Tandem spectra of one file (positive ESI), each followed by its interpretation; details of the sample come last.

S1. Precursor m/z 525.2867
{"msms": [[525.289, 100.0, "C22H46NaO12+ precursor"], [181.051, 13.4, "C9H9O4+"], [337.105, 1.6], [185.079, 1.5], [522.336, 1.4], [338.110, 1.3], [199.061, 1.2, "C9H11O5+"], [281.134, 1.0], [267.151, 0.9], [182.044, 0.9], [219.099, 0.8], [343.104, 0.8], [283.142, 0.8], [325.088, 0.7]]}
What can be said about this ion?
[M+Na]+ of C22H46O12, probably undecaethylene glycol, OCCOCCOCCOCCOCCOCCOCCOCCOCCOCCOCCO. This ion alone may not settle the call. Eluted at 2.8 min.

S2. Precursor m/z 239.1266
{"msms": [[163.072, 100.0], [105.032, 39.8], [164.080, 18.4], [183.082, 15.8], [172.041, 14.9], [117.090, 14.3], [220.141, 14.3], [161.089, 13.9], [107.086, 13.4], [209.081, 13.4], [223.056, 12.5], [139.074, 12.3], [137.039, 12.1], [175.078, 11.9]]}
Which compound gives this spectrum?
Neutral losses: C5H8O4 to 107.086. By mass alone: 107.086 C8H11+. Eluted at 2.6 min.

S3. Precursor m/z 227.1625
{"msms": [[209.153, 100.0, "C13H21O2+"], [227.163, 99.1, "C13H23O3+ precursor"], [127.111, 68.7, "C8H15O+"], [109.103, 27.7], [191.140, 22.8], [123.079, 17.3, "C8H11O+"], [149.134, 15.3, "C11H17+"], [173.126, 9.9], [167.137, 9.8], [210.151, 8.9], [105.038, 8.0], [151.101, 7.8], [149.044, 6.8], [110.106, 6.5]]}
Which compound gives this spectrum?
Best ion formula, uncertain: C13H23O3+. Eluted at 2.9 min.

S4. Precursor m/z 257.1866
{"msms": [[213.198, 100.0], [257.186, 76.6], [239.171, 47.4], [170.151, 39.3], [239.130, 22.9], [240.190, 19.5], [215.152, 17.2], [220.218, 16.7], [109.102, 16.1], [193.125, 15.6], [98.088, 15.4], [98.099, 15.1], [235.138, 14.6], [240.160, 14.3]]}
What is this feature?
Neutral losses: NH3 to 240.160, CO2 to 213.198. By mass alone: 109.102 C8H13+. Eluted at 2.9 min.

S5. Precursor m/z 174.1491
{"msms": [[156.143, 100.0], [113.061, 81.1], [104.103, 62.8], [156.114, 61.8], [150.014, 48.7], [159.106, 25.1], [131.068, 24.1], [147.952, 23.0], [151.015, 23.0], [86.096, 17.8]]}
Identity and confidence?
By mass alone: 86.096 C5H12N+. Eluted at 2.5 min.

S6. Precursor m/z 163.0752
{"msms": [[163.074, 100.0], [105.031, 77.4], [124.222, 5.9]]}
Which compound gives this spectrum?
Best ion formula, uncertain: C10H11O2+. A better scan would help confirm this. Eluted at 2.6 min.

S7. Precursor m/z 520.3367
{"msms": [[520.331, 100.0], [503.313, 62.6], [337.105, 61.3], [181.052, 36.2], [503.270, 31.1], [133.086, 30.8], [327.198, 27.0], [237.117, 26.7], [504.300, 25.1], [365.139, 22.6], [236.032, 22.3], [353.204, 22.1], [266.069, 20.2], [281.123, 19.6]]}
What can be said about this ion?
Best ion formula, uncertain: C22H50NO12+. A better scan would help confirm this. Eluted at 2.8 min.

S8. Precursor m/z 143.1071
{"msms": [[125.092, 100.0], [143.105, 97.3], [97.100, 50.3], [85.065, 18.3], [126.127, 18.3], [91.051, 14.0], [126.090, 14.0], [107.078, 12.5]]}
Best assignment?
Likely formula C8H14O2 ([M+H]+, ion C8H15O2+). Eluted at 2.7 min.

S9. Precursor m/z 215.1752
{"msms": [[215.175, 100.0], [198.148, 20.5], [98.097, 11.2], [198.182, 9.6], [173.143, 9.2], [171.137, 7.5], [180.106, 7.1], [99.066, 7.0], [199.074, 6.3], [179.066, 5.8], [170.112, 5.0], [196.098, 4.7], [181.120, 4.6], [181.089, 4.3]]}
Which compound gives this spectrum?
Neutral losses: NH3 to 198.148. By mass alone: 98.097 C6H12N+. Eluted at 2.9 min.

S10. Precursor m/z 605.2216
{"msms": [[605.222, 100.0, "C28H38NaO13+ precursor"], [365.133, 23.4], [261.113, 6.1, "C15H17O4+"], [337.105, 6.0, "C18H18NaO5+"], [366.132, 5.0], [249.116, 3.1], [445.188, 2.7], [291.124, 2.3, "C16H19O5+"], [267.120, 2.3], [365.071, 2.1], [339.108, 2.0], [267.151, 1.9], [262.116, 1.9], [397.121, 1.9]]}
What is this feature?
[M+Na]+ of C28H38O13; a weak lead is Lyoniresinol 9'-glucoside, COc1cc(C2c3c(cc(OC)c(O)c3OC)CC(CO)C2COC2OC(CO)C(O)C(O)C2O)cc(OC)c1O or something close to it. A better scan would help confirm this. Eluted at 2.7 min.
Structure candidates for C28H38O13 [M+Na]+, most likely first: Lyoniresinol 9'-glucoside, COc1cc(C2c3c(cc(OC)c(O)c3OC)CC(CO)C2COC2OC(CO)C(O)C(O)C2O)cc(OC)c1O (0.52) | none of these (0.48)

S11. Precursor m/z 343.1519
{"msms": [[163.075, 100.0, "C10H11O2+ from *CC(C)OC(=O)c1ccccc1"], [164.079, 14.7], [105.034, 14.3, "C7H5O+ benzoyl"], [181.046, 4.4], [324.124, 4.1], [325.080, 3.6]]}
Annotation?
[M+H]+ of C20H22O5, probably Di(propylene glycol) dibenzoate, CC(COCC(C)OC(=O)c1ccccc1)OC(=O)c1ccccc1. A better scan would help confirm this. Eluted at 2.6 min.
Structure candidates for C20H22O5 [M+H]+, most likely first: Di(propylene glycol) dibenzoate, CC(COCC(C)OC(=O)c1ccccc1)OC(=O)c1ccccc1 (0.71) | 3-(3-benzoyloxypropoxy)propyl benzoate, O=C(OCCCOCCCOC(=O)c1ccccc1)c1ccccc1 (0.07) | 2-(2-benzoyloxypropoxy)propyl benzoate, CC(COC(=O)c1ccccc1)OCC(C)OC(=O)c1ccccc1 (0.06) | none of these (0.16)

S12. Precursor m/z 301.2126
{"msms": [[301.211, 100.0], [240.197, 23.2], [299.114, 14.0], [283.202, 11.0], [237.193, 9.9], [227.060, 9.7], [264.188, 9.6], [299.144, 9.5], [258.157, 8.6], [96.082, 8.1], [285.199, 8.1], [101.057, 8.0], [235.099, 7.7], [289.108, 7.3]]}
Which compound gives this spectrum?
Neutral losses: H2O to 283.202. By mass alone: 96.082 C6H10N+. Eluted at 2.9 min.

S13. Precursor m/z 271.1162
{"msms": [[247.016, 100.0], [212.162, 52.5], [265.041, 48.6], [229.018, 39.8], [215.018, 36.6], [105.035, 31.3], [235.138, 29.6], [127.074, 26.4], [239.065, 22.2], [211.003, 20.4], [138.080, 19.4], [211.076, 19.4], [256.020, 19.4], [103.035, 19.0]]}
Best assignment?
Ion formula C11H20NaO6+; adduct and structure open. This ion alone may not settle the call. Some main peaks are unassigned, so the spectrum may be mixed. Eluted at 2.6 min.

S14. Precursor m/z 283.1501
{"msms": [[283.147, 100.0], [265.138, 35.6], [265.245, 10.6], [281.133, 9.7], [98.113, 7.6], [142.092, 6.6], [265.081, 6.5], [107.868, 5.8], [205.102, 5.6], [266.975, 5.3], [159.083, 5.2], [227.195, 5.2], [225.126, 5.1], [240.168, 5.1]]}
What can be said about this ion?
Neutral losses: C6H6 to 205.102. Eluted at 2.5 min.

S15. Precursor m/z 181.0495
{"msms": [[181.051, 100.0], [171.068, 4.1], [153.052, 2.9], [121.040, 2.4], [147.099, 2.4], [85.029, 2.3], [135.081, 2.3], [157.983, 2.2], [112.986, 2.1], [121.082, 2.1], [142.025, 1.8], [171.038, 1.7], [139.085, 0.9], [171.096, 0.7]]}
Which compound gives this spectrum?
Best ion formula, uncertain: C9H9O4+. A better scan would help confirm this. Eluted at 2.9 min.

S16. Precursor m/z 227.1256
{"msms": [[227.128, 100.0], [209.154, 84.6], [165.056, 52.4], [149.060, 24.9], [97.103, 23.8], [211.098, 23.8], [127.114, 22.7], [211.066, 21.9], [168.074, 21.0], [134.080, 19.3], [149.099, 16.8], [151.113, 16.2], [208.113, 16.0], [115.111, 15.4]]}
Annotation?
Ion formula C12H19O4+; adduct and structure open. A better scan would help confirm this. Eluted at 2.8 min.

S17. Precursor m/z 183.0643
{"msms": [[183.065, 100.0, "C9H11O4+ precursor"], [155.071, 28.1, "C8H11O3+"], [123.045, 13.4, "C7H7O2+"], [95.049, 7.6, "C6H7O+"], [159.980, 4.4], [97.066, 3.9, "C6H9O+"], [95.084, 3.7], [127.080, 3.7], [97.962, 3.3], [109.103, 3.3], [159.929, 3.0], [160.973, 2.6], [125.099, 2.5], [177.974, 2.4]]}
Best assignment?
Likely formula C9H10O4 ([M+H]+, ion C9H11O4+). Eluted at 2.6 min.
Structure candidates for C9H10O4 [M+H]+, most likely first: Syringaldehyde, COc1cc(C=O)cc(OC)c1O (0.11) | 4,5-dihydroxy-3-methoxy-2-methylbenzaldehyde, COc1c(C)c(C=O)cc(O)c1O (0.07) | 2-hydroxy-4,6-dimethoxybenzaldehyde, COc1cc(O)c(C=O)c(OC)c1 (0.05) | none of these (0.77)

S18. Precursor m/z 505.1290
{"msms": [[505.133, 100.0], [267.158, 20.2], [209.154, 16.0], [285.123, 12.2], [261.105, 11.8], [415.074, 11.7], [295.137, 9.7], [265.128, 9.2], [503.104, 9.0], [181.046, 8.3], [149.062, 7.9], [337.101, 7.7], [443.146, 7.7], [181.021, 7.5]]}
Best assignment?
Ion formula C22H26NaO12+; adduct and structure open. This ion alone may not settle the call. Eluted at 2.9 min.

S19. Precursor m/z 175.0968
{"msms": [[175.095, 100.0, "C8H15O4+ precursor"], [157.085, 26.0, "C8H13O3+"], [112.085, 4.6], [117.114, 4.0], [93.069, 3.8, "C7H9+"], [139.117, 3.8], [158.077, 3.6], [111.072, 3.3], [83.087, 3.2, "C6H11+"], [156.107, 3.1], [129.020, 2.7]]}
What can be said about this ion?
Likely formula C8H14O4 ([M+H]+, ion C8H15O4+). A better scan would help confirm this. Eluted at 2.6 min.
Structure candidates for C8H14O4 [M+H]+, most likely first: Suberic acid, O=C(O)CCCCCCC(=O)O (0.19) | 4-(hydroxymethyl)-3-(1-hydroxypropyl)oxolan-2-one, CCC(O)C1C(=O)OCC1CO (0.04) | none of these (0.77)

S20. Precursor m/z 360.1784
{"msms": [[163.075, 100.0, "C10H11O2+"], [105.035, 27.1, "C7H5O+"], [164.074, 12.1], [343.166, 9.6], [314.155, 9.3], [170.988, 8.4], [358.200, 7.3], [252.212, 7.2], [126.035, 6.5], [166.099, 6.2], [261.099, 6.1], [175.115, 5.7], [331.149, 5.7], [258.046, 5.4]]}
Identity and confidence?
Tentatively Di(propylene glycol) dibenzoate, CC(COCC(C)OC(=O)c1ccccc1)OC(=O)c1ccccc1 (C20H22O5, [M+NH4]+). Likely class: Benzene and substituted derivatives. A better scan would help confirm this. Eluted at 2.6 min.
Structure candidates for C20H22O5 [M+NH4]+, most likely first: Di(propylene glycol) dibenzoate, CC(COCC(C)OC(=O)c1ccccc1)OC(=O)c1ccccc1 (0.56) | 2-(2-benzoyloxypropoxy)propyl benzoate, CC(COC(=O)c1ccccc1)OCC(C)OC(=O)c1ccccc1 (0.10) | 2-(1-benzoyloxypropan-2-yloxy)propyl benzoate, CC(COC(=O)c1ccccc1)OC(C)COC(=O)c1ccccc1 (0.05) | 3-(3-benzoyloxypropoxy)propyl benzoate, O=C(OCCCOCCCOC(=O)c1ccccc1)c1ccccc1 (0.04) | none of these (0.25)

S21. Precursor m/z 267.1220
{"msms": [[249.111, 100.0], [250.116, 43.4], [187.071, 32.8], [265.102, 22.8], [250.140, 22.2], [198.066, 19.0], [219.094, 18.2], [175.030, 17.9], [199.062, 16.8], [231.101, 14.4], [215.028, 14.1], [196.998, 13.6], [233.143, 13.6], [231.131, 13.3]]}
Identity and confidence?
Best ion formula, uncertain: C14H19O5+. A better scan would help confirm this. Eluted at 2.7 min.

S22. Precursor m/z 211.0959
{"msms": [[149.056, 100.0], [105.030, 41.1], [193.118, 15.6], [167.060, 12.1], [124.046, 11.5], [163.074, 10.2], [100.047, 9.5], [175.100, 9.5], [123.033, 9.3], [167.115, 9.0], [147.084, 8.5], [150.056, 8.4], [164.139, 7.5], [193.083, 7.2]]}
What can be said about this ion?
Ion formula C11H15O4+; adduct and structure open. A better scan would help confirm this. Some main peaks are unassigned, so the spectrum may be mixed. Eluted at 2.8 min.

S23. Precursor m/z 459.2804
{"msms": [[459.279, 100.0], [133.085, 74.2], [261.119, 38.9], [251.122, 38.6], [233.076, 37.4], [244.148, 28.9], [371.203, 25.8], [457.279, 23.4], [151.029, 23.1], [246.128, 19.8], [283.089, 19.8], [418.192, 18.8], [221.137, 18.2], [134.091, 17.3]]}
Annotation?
Ion formula C20H43O11+; adduct and structure open. A better scan would help confirm this. Some main peaks are unassigned, so the spectrum may be mixed. Eluted at 2.7 min.

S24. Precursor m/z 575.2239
{"msms": [[337.107, 100.0], [365.132, 82.9, "C20H22NaO5+"], [261.109, 52.0, "C13H18NaO4+"], [366.138, 24.2], [233.070, 10.5], [338.086, 9.2], [338.117, 8.4], [337.048, 5.9], [263.127, 5.5], [367.137, 5.4], [339.119, 5.2], [403.096, 4.1, "C18H20NaO9+"], [257.116, 3.5], [149.055, 3.5]]}
What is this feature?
Likely formula C31H36O9 ([M+Na]+, ion C31H36NaO9+). A better scan would help confirm this. Eluted at 2.6 min.

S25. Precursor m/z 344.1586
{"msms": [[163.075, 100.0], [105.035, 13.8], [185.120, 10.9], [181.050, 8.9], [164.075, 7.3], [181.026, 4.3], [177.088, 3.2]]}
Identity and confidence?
Candidate ion formulas, none certain: C18H22N3O4+ (71% of fragment height). If right, neutral C18H21N3O4, [M+H]+. Under C18H22N3O4+: fragment formulas: 181.050 C9H9O4+, 181.026 C7H5N2O4+, 163.075 C10H11O2+, 105.035 C7H5O+. Eluted at 2.9 min.

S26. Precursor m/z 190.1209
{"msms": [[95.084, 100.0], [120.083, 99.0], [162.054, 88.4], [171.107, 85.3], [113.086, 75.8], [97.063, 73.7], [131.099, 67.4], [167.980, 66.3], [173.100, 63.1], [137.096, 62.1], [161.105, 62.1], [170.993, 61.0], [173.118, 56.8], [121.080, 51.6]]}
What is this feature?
Ion formula C12H16NO+; adduct and structure open. A better scan would help confirm this. Eluted at 3.0 min.

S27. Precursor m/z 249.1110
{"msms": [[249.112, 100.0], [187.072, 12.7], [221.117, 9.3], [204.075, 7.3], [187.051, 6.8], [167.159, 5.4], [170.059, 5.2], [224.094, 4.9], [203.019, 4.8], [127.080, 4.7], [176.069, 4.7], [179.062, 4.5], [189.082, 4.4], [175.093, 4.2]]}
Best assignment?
Best ion formula, uncertain: C14H17O4+. A better scan would help confirm this. Eluted at 2.8 min.

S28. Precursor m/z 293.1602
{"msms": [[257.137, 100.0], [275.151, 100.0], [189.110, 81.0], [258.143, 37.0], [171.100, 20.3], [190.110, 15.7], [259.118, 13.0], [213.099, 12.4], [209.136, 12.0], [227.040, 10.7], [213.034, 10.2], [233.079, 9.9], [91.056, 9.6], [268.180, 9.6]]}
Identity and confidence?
Neutral losses: H2O to 275.151. Candidate ion formulas, none certain: C13H25O7+ (61% of fragment height); C14H21N4O3+ (65% of fragment height). If right, neutral C13H24O7, [M+H]+. Under C13H25O7+: fragments: 275.151 C13H23O6+, 259.118 C12H19O6+, 257.137 C13H21O5+, 213.099 C7H17O7+, 209.136 C9H21O5+, 189.110 C9H17O4+, 171.100 C9H15O3+, 91.056 C7H7+. Eluted at 2.8 min.

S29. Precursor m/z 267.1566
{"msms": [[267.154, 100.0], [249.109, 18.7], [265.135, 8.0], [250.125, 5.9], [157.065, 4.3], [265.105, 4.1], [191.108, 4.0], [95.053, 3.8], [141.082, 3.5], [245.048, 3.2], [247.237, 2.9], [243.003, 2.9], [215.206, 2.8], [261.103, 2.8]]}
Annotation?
Ion formula C13H24NaO4+; adduct and structure open. A better scan would help confirm this. Eluted at 2.8 min.

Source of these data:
Sample origin: Homo sapiens
MS platform: maXis
Clinical group: deceased
Method: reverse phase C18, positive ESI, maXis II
Treatment: decomposition of donor body outdoors
Extract: 80% methanol
Material: skin swab
Project: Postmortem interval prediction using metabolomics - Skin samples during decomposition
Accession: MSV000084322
